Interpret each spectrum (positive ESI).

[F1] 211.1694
81.0700 19 C6H9+ (loss of C7H14O2)
83.0493 22 C5H7O+ (loss of C8H16O)
95.0855 32 C7H11+ (loss of C6H12O2)
105.0336 64
107.0856 28 C8H11+ (loss of C5H12O2)
109.0649 14 C7H9O+ (loss of C6H14O)
109.1013 94 C8H13+ (loss of C5H10O2)
119.0857 28
121.1013 12 C9H13+ (loss of C4H10O2)
123.0806 13 C8H11O+ (loss of C5H12O)
133.1015 23 C10H13+ (loss of C3H10O2)
135.1171 85 C10H15+ (loss of C3H8O2)
137.0964 21 C9H13O+ (loss of C4H10O)
149.0599 100
150.0632 12
151.1482 12 C11H19+ (loss of C2H4O2)
175.1483 28 C13H19+ (loss of 2 H2O)
193.1591 19 C13H21O+ (loss of H2O)
ID: The ion is C13H23O2+. Estimated probability 1.00. Observed at 3.4 min.

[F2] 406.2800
55.0548 17 C4H7+
59.0496 100 C3H7O+
83.0492 13 C5H7O+
83.0857 16 C6H11+
89.0598 10 C4H9O2+
99.0441 16 C5H7O2+
101.0597 17 C5H9O2+
111.0806 16 C7H11O+
123.0806 17 C8H11O+
125.0599 11 C7H9O2+
125.0963 11 C8H13O+
143.0704 14 C7H11O3+
175.0968 12 C8H15O4+
213.1124 28 C11H17O4+ (loss of C9H23NO3)
217.1068 23 C10H17O5+ (loss of C10H23NO2)
231.1228 27 C11H19O5+ (loss of C9H21NO2)
251.1248 20
343.2123 11 C18H31O6+ (loss of C2H9NO)
ID: C20H40NO7+; most likely C20H36O7 as [M+NH4]+. No structure assigned. Estimated probability 0.78. Observed at 3.4 min.

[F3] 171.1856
55.0547 5 C4H7+ (loss of C6H16N2)
67.0546 4
72.0447 4
72.0810 8 C4H10N+ (loss of C6H13N)
86.0965 5 C5H12N+ (loss of C5H11N)
88.9526 5
89.0710 7
95.0855 12
100.1121 100 C6H14N+ (loss of C4H9N)
101.1154 5
109.1013 5
113.1074 13 C6H13N2+ (loss of C4H10)
128.1437 6 C8H18N+ (loss of C2H5N)
130.9668 4
142.1467 43
143.1499 4
148.9772 5
171.1855 10 C10H23N2+ (precursor)
ID: C10H23N2+; most likely C10H22N2 as [M+H]+. No structure assigned. Estimated probability 0.87. Observed at 3.5 min.
Possible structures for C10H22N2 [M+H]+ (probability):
  N,N,N',N'-tetraethylethene-1,2-diamine, CCN(C=CN(CC)CC)CC (14%)
  none of these (86%)

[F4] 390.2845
57.0703 11 C4H9+
59.0496 4 C3H7O+
71.0858 16 C5H11+
83.0492 5 C5H7O+
95.0491 3
95.0855 5 C7H11+
99.0440 5 C5H7O2+
101.0598 3
107.0857 6 C8H11+
109.0649 4
123.0807 5 C8H11O+
125.0964 10 C8H13O+
143.1071 5 C8H15O2+
149.0234 100 C8H5O3+
150.0267 5
167.0340 11 C8H7O4+
167.0704 6 C9H11O3+
227.1279 3
ID: Best ion formula, uncertain: C20H40NO6+. This ion alone may not settle the call. Estimated probability 0.69. Observed at 3.5 min.

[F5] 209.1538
71.0494 29 C4H7O+ (loss of C9H14O)
93.0699 20 C7H9+ (loss of C6H12O2)
95.0855 13 C7H11+ (loss of C6H10O2)
99.0441 23 C5H7O2+ (loss of C8H14)
105.0336 46 C7H5O+ (loss of C6H16O)
107.0856 20 C8H11+ (loss of C5H10O2)
109.1013 13 C8H13+ (loss of C5H8O2)
119.0858 15 C9H11+ (loss of C4H10O2)
121.1013 13 C9H13+ (loss of C4H8O2)
123.0806 13 C8H11O+ (loss of C5H10O)
123.1169 13 C9H15+ (loss of C4H6O2)
133.1014 39 C10H13+ (loss of C3H8O2)
135.0807 18 C9H11O+ (loss of C4H10O)
139.1120 22 C9H15O+ (loss of C4H6O)
149.0598 100
151.1119 42 C10H15O+ (loss of C3H6O)
153.0911 14 C9H13O2+ (loss of C4H8)
209.1539 23 C13H21O2+ (precursor)
ID: C13H21O2+; most likely C13H20O2 as [M+H]+. No structure assigned. Estimated probability 0.84. Observed at 3.5 min.
Possible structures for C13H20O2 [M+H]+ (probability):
  CC(=O)C=CC12OC1(C)CCCC2(C)C (11%)
  CC1=CC(=O)CC(C)(C)C1C=CC(C)O (6%)
  none of these (83%)

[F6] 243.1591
71.0494 60 C4H7O+ (loss of C9H16O3)
81.0700 25 C6H9+ (loss of C7H14O4)
85.0649 21 C5H9O+ (loss of C8H14O3)
93.0699 28 C7H9+ (loss of C6H14O4)
95.0855 18 C7H11+ (loss of C6H12O4)
99.0441 100 C5H7O2+ (loss of C8H16O2)
107.0856 36 C8H11+ (loss of C5H12O4)
109.0649 31 C7H9O+ (loss of C6H14O3)
123.0806 23 C8H11O+ (loss of C5H12O3)
123.1168 22 C9H15+ (loss of C4H8O4)
131.0858 16 C10H11+ (loss of C3H12O4)
133.1015 89 C10H13+ (loss of C3H10O4)
135.0807 21
139.1120 55 C9H15O+ (loss of C4H8O3)
173.1326 48
191.1433 32
198.1493 19
209.1538 38
ID: C13H23O4+; most likely C13H22O4 as [M+H]+. No structure assigned. Estimated probability 0.90. Observed at 3.5 min.

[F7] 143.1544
55.0547 6 C4H7+ (loss of C4H12N2)
71.0494 12
72.0810 31 C4H10N+ (loss of C4H9N)
79.0180 6
84.9598 58
85.0649 7
85.0761 11 C4H9N2+ (loss of C4H10)
98.0601 6
98.0964 8 C6H12N+ (loss of C2H7N)
100.1121 91 C6H14N+ (loss of C2H5N)
102.9703 11
107.0856 7
114.1153 100
115.1187 9
120.0237 21
121.9663 18
125.0963 6
143.1545 16 C8H19N2+ (precursor)
ID: C8H19N2+; most likely C8H18N2 as [M+H]+. No structure assigned. Estimated probability 0.73. Observed at 3.5 min.

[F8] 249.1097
71.0495 1 C4H7O+ (loss of C8H11NaO3)
81.0699 1 C6H9+ (loss of C6H9NaO4)
95.0491 2 C6H7O+ (loss of C6H11NaO3)
99.0441 4 C5H7O2+ (loss of C7H11NaO2)
105.0699 1 C8H9+ (loss of C4H9NaO4)
107.0855 1 C8H11+ (loss of C4H7NaO4)
109.0649 1 C7H9O+ (loss of C5H9NaO3)
123.0803 1 C8H11O+ (loss of C4H7NaO3)
133.1015 1 C10H13+ (loss of C2H5NaO4)
135.0804 1 C9H11O+ (loss of C3H7NaO3)
139.0758 1 C8H11O2+ (loss of C4H7NaO2)
145.1013 1 C11H13+ (loss of CH5NaO4)
151.1119 2 C10H15O+ (loss of C2H3NaO3)
163.1118 1 C11H15O+ (loss of CH3NaO3)
187.1120 1
191.1071 2 C12H15O2+ (loss of H3NaO2)
231.1375 1
249.1097 100 C12H18NaO4+ (precursor)
ID: C12H18NaO4+; most likely C12H18O4 as [M+Na]+. No structure assigned. This ion alone may not settle the call. Estimated probability 0.85. Observed at 3.5 min.

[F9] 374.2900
59.0496 28 C3H7O+
95.0492 51 C6H7O+
99.0441 41 C5H7O2+
105.0700 30 C8H9+
107.0856 45 C8H11+
111.0805 34 C7H11O+
123.0807 24 C8H11O+
125.0963 50 C8H13O+
127.1120 35 C8H15O+
153.0911 56 C9H13O2+
155.1069 37 C9H15O2+
175.1483 32 C13H19+ (loss of C7H21NO5)
193.1592 72 C13H21O+ (loss of C7H19NO4)
211.1694 100 C13H23O2+ (loss of C7H17NO3)
275.2005 33 C18H27O2+ (loss of C2H13NO3)
293.2112 82 C18H29O3+ (loss of C2H11NO2)
311.2216 94 C18H31O4+ (loss of C2H9NO)
312.2253 23
ID: Best ion formula, uncertain: C20H40NO5+. This spectrum alone may not be enough to confirm it. Estimated probability 0.62. Observed at 3.6 min.

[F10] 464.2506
93.0699 11 C7H9+
97.1013 29 C7H13+
107.0857 11 C8H11+
111.0805 10 C7H11O+
123.0806 10 C8H11O+
125.0963 41 C8H13O+
139.0756 85 C8H11O2+
167.0704 58 C9H11O3+
171.1018 11 C9H15O3+
185.0812 11 C9H13O4+
189.1124 30 C9H17O4+
227.1277 100 C12H19O4+
228.1309 13
241.1072 19 C12H17O5+
245.1383 81 C12H21O5+
259.1174 16 C12H19O6+
411.2012 12 C21H31O8+ (loss of 2 H2O + NH3)
429.2127 24 C21H33O9+ (loss of H2O + NH3)
ID: Best ion formula, uncertain: C21H38NO10+. Observed at 3.6 min.

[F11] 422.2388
69.0702 14 C5H9+
83.0856 49 C6H11+
97.1012 15 C7H13+
111.0806 30 C7H11O+
125.0963 28 C8H13O+
143.0705 39 C7H11O3+
157.0859 25 C8H13O3+
171.1017 12 C9H15O3+
175.0966 53 C8H15O4+
189.1124 29 C9H17O4+
199.0970 16 C10H15O4+
213.1123 100 C11H17O4+
214.1157 16
217.1070 51 C10H17O5+
227.1277 61 C12H19O4+ (loss of C7H17NO5)
231.1227 62 C11H19O5+ (loss of C8H17NO4)
245.1383 57 C12H21O5+ (loss of C7H15NO4)
387.2012 56 C19H31O8+ (loss of H2O + NH3)
ID: Best ion formula, uncertain: C19H36NO9+. Observed at 3.6 min.

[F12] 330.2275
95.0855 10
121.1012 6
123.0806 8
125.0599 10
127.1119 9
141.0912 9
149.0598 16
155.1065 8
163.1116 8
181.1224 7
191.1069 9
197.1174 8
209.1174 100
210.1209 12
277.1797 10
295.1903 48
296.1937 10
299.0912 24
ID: C17H32NO5+; most likely C17H28O5 as [M+NH4]+. No structure assigned. Some main peaks are unassigned, so the spectrum may be mixed. Observed at 3.6 min.

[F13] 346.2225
81.0700 43 C6H9+
85.0285 97 C4H5O2+
93.0700 38 C7H9+
95.0492 33 C6H7O+
95.0855 49 C7H11+
97.0648 33 C6H9O+
107.0856 65 C8H11+
121.1013 34 C9H13+
123.0806 60 C8H11O+
125.0963 100 C8H13O+
149.0964 33 C10H13O+ (loss of C7H19NO5)
151.0754 32 C9H11O2+ (loss of C8H21NO4)
153.0911 52 C9H13O2+ (loss of C8H19NO4)
155.1066 30 C9H15O2+ (loss of C8H17NO4)
163.1115 56 C11H15O+ (loss of C6H17NO5)
249.1848 71 C16H25O2+ (loss of CH7NO4)
293.2105 43
311.1856 30 C17H27O5+ (loss of H2O + NH3)
ID: Best ion formula, uncertain: C17H32NO6+. This spectrum alone may not be enough to confirm it. Estimated probability 0.63. Observed at 3.6 min.

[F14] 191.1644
57.0704 19 C4H9+ (loss of C6H14O3)
59.0496 100 C3H7O+ (loss of C7H16O2)
60.0529 4
81.0699 3
93.0698 5 C7H9+ (loss of C3H14O3)
100.0243 3
105.0698 5
107.0856 8 C8H11+ (loss of C2H12O3)
110.0087 4
119.0858 7
128.0195 24
133.0649 3
133.1015 16
135.0807 3
135.1171 31
146.0300 3
147.1172 4
175.1483 14
ID: C10H23O3+; most likely C10H22O3 as [M+H]+. No structure assigned. Likely class: Organooxygen compounds. Estimated probability 0.86. Observed at 3.7 min.
Possible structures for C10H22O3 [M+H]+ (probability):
  1-(1-butoxypropan-2-yloxy)propan-2-ol, CCCCOCC(C)OCC(C)O (17%)
  none of these (83%)

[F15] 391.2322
55.0547 16 C4H7+
57.0703 11 C4H9+
71.0858 16 C5H11+
83.0856 38 C6H11+
97.1012 22 C7H13+
111.0805 18 C7H11O+
125.0963 28 C8H13O+
129.0912 10 C7H13O2+
135.0806 16 C9H11O+
149.0234 100 C8H5O3+
171.1016 10 C9H15O3+
175.0967 16 C8H15O4+
189.1123 15 C9H17O4+
213.1124 10 C11H17O4+ (loss of C8H18O4)
227.1278 14 C12H19O4+ (loss of C7H16O4)
245.1382 23 C12H21O5+ (loss of C7H14O3)
355.2110 10 C19H31O6+ (loss of 2 H2O)
373.2217 25 C19H33O7+ (loss of H2O)
ID: Best ion formula, uncertain: C19H35O8+. Observed at 3.7 min.

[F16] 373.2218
55.0547 45 C4H7+
59.0495 49 C3H7O+
69.0702 30 C5H9+
74.0967 24
83.0856 100 C6H11+
93.0698 29 C7H9+
97.1012 56 C7H13+
99.0441 48 C5H7O2+
107.0856 30 C8H11+
111.0805 52 C7H11O+
123.0806 38 C8H11O+
125.0962 64 C8H13O+
127.1120 27 C8H15O+
133.1014 23 C10H13+
139.0756 24 C8H11O2+
153.0910 22 C9H13O2+
189.1123 28 C9H17O4+ (loss of C10H16O3)
373.2216 26 C19H33O7+ (precursor)
ID: Best ion formula, uncertain: C19H33O7+. Estimated probability 0.88. Observed at 3.7 min.

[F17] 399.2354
71.0494 7 C4H7O+
74.0967 20
99.0441 30 C5H7O2+
107.0855 6 C8H11+
109.0650 6 C7H9O+
123.0807 9 C8H11O+
125.0599 6 C7H9O2+
125.0963 9 C8H13O+
135.0807 6 C9H11O+
137.0965 6 C9H13O+
165.0912 15 C10H13O2+
183.1017 14 C10H15O3+
205.1223 7 C13H17O2+ (loss of C6H19NaO5)
223.1330 7
267.1587 6
347.1860 14
365.1956 11
399.2351 100 C19H36NaO7+ (precursor)
ID: Best ion formula, uncertain: C19H36NaO7+. Observed at 3.7 min.

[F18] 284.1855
71.0494 17 C4H7O+
95.0856 14 C7H11+ (loss of C8H15NO4)
97.0649 13 C6H9O+ (loss of C9H17NO3)
99.0441 42 C5H7O2+ (loss of C10H19NO2)
105.0337 25 C7H5O+ (loss of C8H21NO3)
107.0856 11 C8H11+ (loss of C7H15NO4)
121.1014 10 C9H13+ (loss of C6H13NO4)
123.0806 10 C8H11O+ (loss of C7H15NO3)
125.0964 13 C8H13O+ (loss of C7H13NO3)
127.1120 16 C8H15O+ (loss of C7H11NO3)
133.1015 10 C10H13+ (loss of C5H13NO4)
139.1119 13 C9H15O+ (loss of C6H11NO3)
149.0599 58 C9H9O2+ (loss of C6H17NO2)
155.1068 12 C9H15O2+ (loss of C6H11NO2)
163.0753 100
163.1116 10 C11H15O+ (loss of C4H11NO3)
249.1488 10 C15H21O3+ (loss of H2O + NH3)
267.1594 10 C15H23O4+ (loss of NH3)
ID: C15H26NO4+; most likely C15H22O4 as [M+NH4]+. No structure assigned. Estimated probability 0.98. Observed at 3.7 min.

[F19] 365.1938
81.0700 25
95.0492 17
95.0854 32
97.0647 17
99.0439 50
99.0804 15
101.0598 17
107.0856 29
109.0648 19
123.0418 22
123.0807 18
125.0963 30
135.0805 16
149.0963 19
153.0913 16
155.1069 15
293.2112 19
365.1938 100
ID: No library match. Tentative formulas, best first: C18H30NaO6+, score 0.28. Small ions: 155.1069 C9H15O2+, 153.0913 C9H13O2+, 149.0963 C10H13O+, 135.0805 C9H11O+, 125.0963 C8H13O+, 123.0807 C8H11O+, 109.0648 C7H9O+, 107.0856 C8H11+, 101.0598 C5H9O2+, 99.0804 C6H11O+, 99.0439 C5H7O2+, 97.0647 C6H9O+, 95.0854 C7H11+, 95.0492 C6H7O+, 81.0700 C6H9+. Observed at 3.7 min.

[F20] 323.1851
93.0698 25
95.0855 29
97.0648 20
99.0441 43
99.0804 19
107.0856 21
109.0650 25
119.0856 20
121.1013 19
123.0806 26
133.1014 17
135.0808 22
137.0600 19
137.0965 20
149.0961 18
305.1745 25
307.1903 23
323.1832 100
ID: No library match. No confident formula. Precursor loses H2O to 305.1745. Small ions: 149.0961 C10H13O+, 137.0965 C9H13O+, 137.0600 C8H9O2+, 135.0808 C9H11O+, 133.1014 C10H13+, 123.0806 C8H11O+, 121.1013 C9H13+, 119.0856 C9H11+, 109.0650 C7H9O+, 107.0856 C8H11+, 99.0804 C6H11O+, 99.0441 C5H7O2+, 97.0648 C6H9O+, 95.0855 C7H11+, 93.0698 C7H9+. Observed at 3.8 min.

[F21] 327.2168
81.0700 30 C6H9+
93.0700 39 C7H9+
95.0856 35 C7H11+
99.0441 95 C5H7O2+
107.0856 51 C8H11+
109.0650 54 C7H9O+
109.1013 31 C8H13+
123.0805 32 C8H11O+
125.0964 47 C8H13O+
127.1119 52 C8H15O+
153.0911 33 C9H13O2+ (loss of C9H18O3)
155.1066 31 C9H15O2+ (loss of C9H16O3)
205.1226 100
223.1328 94 C13H19O3+ (loss of C5H12O2)
261.1098 29
267.1586 36 C15H23O4+ (loss of C3H8O)
291.1952 69 C18H27O3+ (loss of 2 H2O)
293.1746 38 C17H25O4+ (loss of CH6O)
ID: The ion is C18H31O5+. Estimated probability 0.96. Observed at 3.8 min.

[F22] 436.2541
55.0547 11 C4H7+
83.0856 44 C6H11+
97.1012 29 C7H13+
111.0806 25 C7H11O+
125.0963 44 C8H13O+
157.0859 29 C8H13O3+
171.1017 19 C9H15O3+
175.0967 43 C8H15O4+
189.1124 47 C9H17O4+
213.1124 69 C11H17O4+
227.1278 76 C12H19O4+
231.1227 100 C11H19O5+
232.1260 14
245.1383 100 C12H21O5+ (loss of C8H17NO4)
246.1417 13
383.2063 15 C20H31O7+ (loss of 2 H2O + NH3)
401.2170 39 C20H33O8+ (loss of H2O + NH3)
402.2206 11
ID: Best ion formula, uncertain: C20H38NO9+. Observed at 3.8 min.

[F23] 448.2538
81.0700 13 C6H9+
95.0855 14 C7H11+
97.1012 18 C7H13+
123.0806 54 C8H11O+
125.0964 32 C8H13O+
141.0912 16 C8H13O2+
151.0756 17 C9H11O2+
169.0861 10 C9H13O3+
171.1016 15 C9H15O3+
187.0968 17 C9H15O4+
189.1124 29 C9H17O4+
227.1277 100 C12H19O4+
228.1311 16
243.1227 38 C12H19O5+
245.1383 43 C12H21O5+
246.1415 8
413.2168 37 C21H33O8+ (loss of H2O + NH3)
414.2198 7
ID: Best ion formula, uncertain: C21H38NO9+. Observed at 3.8 min.

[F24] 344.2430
81.0701 16 C6H9+
93.0699 16 C7H9+
99.0441 55 C5H7O2+
107.0856 22 C8H11+
109.0649 25 C7H9O+
123.0806 17 C8H11O+
127.1120 39 C8H15O+
149.0961 26 C10H13O+ (loss of C8H21NO4)
155.1067 17 C9H15O2+ (loss of C9H19NO3)
163.1119 22 C11H15O+ (loss of C7H19NO4)
205.1225 79
223.1329 100
224.1364 16
273.1848 15 C18H25O2+ (loss of H9NO3)
291.1954 64 C18H27O3+ (loss of 2 H2O + NH3)
292.1992 16
309.2060 87 C18H29O4+ (loss of H2O + NH3)
310.2096 18
ID: C18H34NO5+; most likely C18H30O5 as [M+NH4]+. No structure assigned. Estimated probability 0.88. Observed at 3.8 min.

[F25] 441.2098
74.0967 19
93.0699 7 C7H9+
95.0493 6 C6H7O+
95.0855 6 C7H11+
99.0440 12 C5H7O2+
107.0856 8 C8H11+
111.0806 9 C7H11O+
123.0806 8 C8H11O+
125.0963 13 C8H13O+
137.0963 6 C9H13O+
153.0910 9 C9H13O2+
197.0791 8 C8H14NaO4+
209.1173 7 C12H17O3+
211.0946 11 C9H16NaO4+
253.1048 11 C11H18NaO5+ (loss of C9H16O4)
267.1201 7 C12H20NaO5+ (loss of C8H14O4)
375.2111 6
441.2096 100 C20H34NaO9+ (precursor)
ID: The ion is C20H34NaO9+. This ion alone may not settle the call. Estimated probability 0.93. Observed at 3.8 min.

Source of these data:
Species: Homo sapiens
MS platform: Q Exactive
Study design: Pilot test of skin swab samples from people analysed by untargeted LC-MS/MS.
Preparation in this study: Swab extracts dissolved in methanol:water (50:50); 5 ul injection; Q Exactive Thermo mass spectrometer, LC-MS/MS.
Material: skin swab
Method: Q Exactive, LC-MS/MS
Extract: methanol:water (50:50)
Data set: CMI Loreal pilot swab samples test
Tags: skin
Accession: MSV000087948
